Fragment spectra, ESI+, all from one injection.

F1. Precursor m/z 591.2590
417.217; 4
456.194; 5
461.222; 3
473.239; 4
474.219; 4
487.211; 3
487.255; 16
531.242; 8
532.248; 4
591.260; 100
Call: Best ion formula, uncertain: C32H40NaO9+. This scan alone may not settle the call. tR 596 s.

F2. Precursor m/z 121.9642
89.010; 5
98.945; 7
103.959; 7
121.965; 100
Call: Likely inorganic or metal-containing ion. This scan alone may not settle the call. Confidence 0.71. tR 601 s.

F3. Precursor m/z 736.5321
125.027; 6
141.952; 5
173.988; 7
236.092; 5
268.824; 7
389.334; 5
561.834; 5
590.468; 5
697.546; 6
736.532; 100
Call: The ion is C40H75NNaO9+. This ion alone may not settle the call. Confidence 0.93. tR 702 s.
Annotated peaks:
736.532 C40H75NNaO9+ (precursor)
236.092 C12H14NO4+
173.988 CH4NO9+

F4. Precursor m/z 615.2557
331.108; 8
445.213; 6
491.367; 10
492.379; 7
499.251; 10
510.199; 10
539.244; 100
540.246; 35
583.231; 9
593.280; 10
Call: Best ion formula, uncertain: C34H40NaO9+. Confidence 0.59. tR 600 s.
Annotated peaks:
583.231 C33H36NaO8+
539.244 C34H35O6+
331.108 C23H16NaO+

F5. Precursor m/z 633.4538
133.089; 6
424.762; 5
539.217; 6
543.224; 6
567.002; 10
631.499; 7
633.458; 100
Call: Best ion formula, uncertain: C32H66NaO10+. This ion alone may not settle the call. tR 573 s.

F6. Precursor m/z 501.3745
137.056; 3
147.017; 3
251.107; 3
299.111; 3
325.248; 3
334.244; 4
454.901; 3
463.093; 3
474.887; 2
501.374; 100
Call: The ion is C26H54NaO7+. This ion alone may not settle the call. tR 576 s.

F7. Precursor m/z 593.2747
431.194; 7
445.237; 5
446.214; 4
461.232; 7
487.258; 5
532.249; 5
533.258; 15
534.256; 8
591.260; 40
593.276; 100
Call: Best ion formula, uncertain: C35H37N4O5+. This scan alone may not settle the call. tR 597 s.

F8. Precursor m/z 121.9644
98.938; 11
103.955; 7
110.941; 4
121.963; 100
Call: Likely inorganic or metal-containing ion. Confidence 0.80. tR 633 s.

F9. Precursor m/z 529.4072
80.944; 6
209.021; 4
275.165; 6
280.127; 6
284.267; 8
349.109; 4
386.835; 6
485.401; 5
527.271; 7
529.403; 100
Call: Best ion formula, uncertain: C28H58NaO7+. This ion alone may not settle the call. tR 643 s.

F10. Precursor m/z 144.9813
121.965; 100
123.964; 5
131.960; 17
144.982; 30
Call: Likely inorganic or metal-containing ion. Confidence 0.80. tR 666 s.

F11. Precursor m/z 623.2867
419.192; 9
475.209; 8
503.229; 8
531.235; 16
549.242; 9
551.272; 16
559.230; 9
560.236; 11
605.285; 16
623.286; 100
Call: Best ion formula, uncertain: C36H39N4O6+. This scan alone may not settle the call. Confidence 0.75. tR 585 s.
Annotated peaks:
623.286 C36H39N4O6+ (precursor)
559.230 C34H31N4O4+
531.235 C33H31N4O3+

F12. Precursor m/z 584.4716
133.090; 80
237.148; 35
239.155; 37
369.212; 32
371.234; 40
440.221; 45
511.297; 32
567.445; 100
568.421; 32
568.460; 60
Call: Best ion formula, uncertain: C30H66NO9+. This scan alone may not settle the call. tR 574 s.

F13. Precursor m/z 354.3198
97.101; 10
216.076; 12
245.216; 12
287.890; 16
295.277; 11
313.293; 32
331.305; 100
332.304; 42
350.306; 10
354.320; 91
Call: No confident formula. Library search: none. tR 670 s.

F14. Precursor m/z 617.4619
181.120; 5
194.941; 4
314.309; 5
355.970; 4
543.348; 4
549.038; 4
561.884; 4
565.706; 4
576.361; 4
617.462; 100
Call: Best ion formula, uncertain: C32H66NaO9+. This ion alone may not settle the call. tR 637 s.

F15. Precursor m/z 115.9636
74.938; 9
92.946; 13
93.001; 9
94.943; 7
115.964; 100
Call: Likely inorganic or metal-containing ion. This scan alone may not settle the call. Confidence 0.77. tR 671 s.

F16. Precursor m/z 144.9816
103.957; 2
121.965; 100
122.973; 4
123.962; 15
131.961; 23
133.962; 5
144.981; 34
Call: Likely inorganic or metal-containing ion. Confidence 0.80. tR 586 s.

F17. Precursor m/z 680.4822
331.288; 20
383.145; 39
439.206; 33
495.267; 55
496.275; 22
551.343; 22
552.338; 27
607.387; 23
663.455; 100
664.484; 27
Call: Best ion formula, uncertain: C42H67NO4P+. This ion alone may not settle the call. Confidence 0.83. tR 698 s.
Annotated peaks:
663.455 C42H64O4P+
607.387 C38H56O4P+
495.267 C30H40O4P+

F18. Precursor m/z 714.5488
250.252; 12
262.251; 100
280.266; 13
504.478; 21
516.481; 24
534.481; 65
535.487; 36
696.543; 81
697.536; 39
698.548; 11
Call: A weak lead: HexCer 34:2;O3, C40H75NO9, [M+H]+. Confidence 0.56. tR 703 s.
Annotated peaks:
696.543 C40H74NO8+
535.487 C38H63O+
504.478 C33H62NO2+
262.251 C18H32N+
250.252 C17H32N+

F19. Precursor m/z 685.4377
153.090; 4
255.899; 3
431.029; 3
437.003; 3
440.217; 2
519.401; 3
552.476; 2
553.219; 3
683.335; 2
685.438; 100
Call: The ion is C42H63NaO4P+. This ion alone may not settle the call. tR 686 s.

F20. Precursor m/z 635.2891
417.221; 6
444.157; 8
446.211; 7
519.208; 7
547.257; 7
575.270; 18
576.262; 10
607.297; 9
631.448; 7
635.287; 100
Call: Losses from the precursor: C2H4O2 to 575.270. No confident formula. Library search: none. tR 632 s.

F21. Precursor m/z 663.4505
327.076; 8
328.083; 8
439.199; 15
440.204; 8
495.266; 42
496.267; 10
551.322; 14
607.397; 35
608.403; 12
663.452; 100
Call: C42H64O4P+; most likely C42H63O4P as [M+H]+. No structure assigned. tR 682 s.

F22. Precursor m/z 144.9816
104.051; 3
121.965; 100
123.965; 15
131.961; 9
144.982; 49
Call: Likely inorganic or metal-containing ion. Confidence 0.80. tR 630 s.

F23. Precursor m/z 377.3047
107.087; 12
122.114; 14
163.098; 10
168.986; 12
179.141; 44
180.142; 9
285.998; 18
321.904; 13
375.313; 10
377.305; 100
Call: Best ion formula, uncertain: C24H41O3+. This scan alone may not settle the call. tR 618 s.

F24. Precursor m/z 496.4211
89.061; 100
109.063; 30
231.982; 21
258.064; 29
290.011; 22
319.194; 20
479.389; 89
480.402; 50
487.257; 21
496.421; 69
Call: Best ion formula, uncertain: C26H58NO7+. This scan alone may not settle the call. Some main peaks are unassigned, so the spectrum may be mixed. tR 578 s.

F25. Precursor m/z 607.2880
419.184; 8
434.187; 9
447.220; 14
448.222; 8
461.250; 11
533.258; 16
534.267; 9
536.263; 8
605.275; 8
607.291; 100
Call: Best ion formula, uncertain: C36H39N4O5+. This scan alone may not settle the call. Confidence 0.75. tR 617 s.
Annotated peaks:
607.291 C36H39N4O5+ (precursor)
534.267 C35H36NO4+
448.222 C26H30N3O4+
447.220 C29H27N4O+
Structure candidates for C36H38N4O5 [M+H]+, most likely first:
C=CC1=C(C)C2=NC1=CC1=NC(=CC3=NC(=Cc4[nH]c(c(=C(C)O)c4C)=C2)C(C)=C3CCC(=O)OC)C(CCC(=O)OC)=C1C, p=13%
C=CC1=C(C)C2=NC1=Cc1[nH]c(c(=C(C)O)c1C)=CC1=NC(=CC3=NC(=C2)C(C)=C3CCC(=O)OC)C(CCC(=O)OC)=C1C, p=12%
C=Cc1c(C)c2cc3[nH]c(c(C)c3C=C)c(=O)c3nc(cc4[nH]c(cc1[nH]2)c(C)c4CCC(=O)OC)C(CCC(=O)OC)=C3C, p=7%
C=Cc1c(C)c2cc3nc(cc4[nH]c(cc5nc(cc1[nH]2)C1(C)OC51C=C)c(C)c4CCC(=O)OC)C(CCC(=O)OC)=C3C, p=6%
C=CC1=C(C)C2=NC1=CC1=C(O)C(C)(C=C)C(=CC3=NC(=CC4=NC(=C2)C(C)=C4CCC(=O)OC)C(CCC(=O)OC)=C3C)N1, p=4%
none of these, p=58%

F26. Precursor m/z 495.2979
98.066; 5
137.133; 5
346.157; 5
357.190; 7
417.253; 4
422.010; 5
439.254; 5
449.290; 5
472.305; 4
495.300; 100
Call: The ion is C29H45NaO3P+. This ion alone may not settle the call. tR 696 s.

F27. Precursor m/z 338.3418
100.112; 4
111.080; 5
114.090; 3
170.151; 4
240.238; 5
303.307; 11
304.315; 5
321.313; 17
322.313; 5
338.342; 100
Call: Likely the lipid FA 22:1 amide (C22H43NO, [M+H]+). tR 683 s.

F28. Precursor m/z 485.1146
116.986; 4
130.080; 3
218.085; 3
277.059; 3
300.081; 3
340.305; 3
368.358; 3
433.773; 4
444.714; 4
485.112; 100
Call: Best ion formula, uncertain: C23H21F3N2NaO3S+. This ion alone may not settle the call. tR 555 s.

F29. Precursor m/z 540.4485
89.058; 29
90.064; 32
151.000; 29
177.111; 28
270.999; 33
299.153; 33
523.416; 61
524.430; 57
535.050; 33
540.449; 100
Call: Best ion formula, uncertain: C28H62NO8+. This scan alone may not settle the call. Some main peaks are unassigned, so the spectrum may be mixed. tR 576 s.

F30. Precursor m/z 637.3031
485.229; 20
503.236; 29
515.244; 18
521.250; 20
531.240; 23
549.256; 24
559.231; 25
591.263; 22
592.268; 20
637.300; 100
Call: Best ion formula, uncertain: C37H41N4O6+. This scan alone may not settle the call. Confidence 0.78. tR 621 s.
Annotated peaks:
637.300 C37H41N4O6+ (precursor)
591.263 C35H35N4O5+
559.231 C34H31N4O4+
531.240 C33H31N4O3+
Structure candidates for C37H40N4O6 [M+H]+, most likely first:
C=Cc1c2[nH]c(c1C)C=C1NC(=C3c4[nH]c(c(C)c4C(=O)C3C(=O)OC)C=c3[nH]c(c(C=O)c3CC)=C2)C(CCC(=O)OCC)C1C, p=15%
CCOC(=O)C=Cc1c(C)c2cc3cc(C)c(cc4nc(cc5nc(cc1[nH]2)C(C)=C5CCC(=O)OC)C(CCC(=O)OC)=C4C)[nH]3, p=8%
CCOC(=O)C=Cc1c(C)c2cc3nc(cc4nc(cc5cc(C)c(cc1[nH]2)[nH]5)C(C)=C4CCC(=O)OC)C(CCC(=O)OC)=C3C, p=7%
none of these, p=70%

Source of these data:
Sample origin: Citrus medica
Mass spectrometer: maXis 4G
Extract: ethanol
Strain: Citron
Material: leaf
Study: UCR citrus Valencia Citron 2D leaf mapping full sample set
